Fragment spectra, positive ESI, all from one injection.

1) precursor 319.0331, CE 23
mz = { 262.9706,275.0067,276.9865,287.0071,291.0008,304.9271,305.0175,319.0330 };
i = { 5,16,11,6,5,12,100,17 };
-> Precursor loses C3H6 to 276.9865. Formula candidates: C8H15O11S+ 0.44; C16H16BrO2+ 0.12; C11H12ClN2O7+ 0.11. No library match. RT 1.6 min.

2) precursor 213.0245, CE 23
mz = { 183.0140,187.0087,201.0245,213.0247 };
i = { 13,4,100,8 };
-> Precursor loses CH2O to 183.0140. Formula candidates: C6H13O4S2+ 0.50; C9H10ClN2S+ 0.50. Top candidate: [M+H]+ of C6H12O4S2. If C6H13O4S2+: fragment formulas: 187.0087 C4H11O4S2+, 183.0140 C5H11O3S2+. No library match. RT 1.6 min.

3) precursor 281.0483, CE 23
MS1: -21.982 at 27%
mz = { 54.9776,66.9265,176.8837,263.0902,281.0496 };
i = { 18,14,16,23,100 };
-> Reads as inorganic or metal-containing ion. Confidence 0.65. RT 1.6 min.

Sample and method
Sample origin: Homo sapiens
Mass spectrometer: Thermo Orbitrap Exploris 240
Time: 24 hours post infection
Strain: HFF-hTERT fibroblasts
Material: cultured fibroblast cells
Treatment: HCMV infection (TB40/E-GFP)
Dataset: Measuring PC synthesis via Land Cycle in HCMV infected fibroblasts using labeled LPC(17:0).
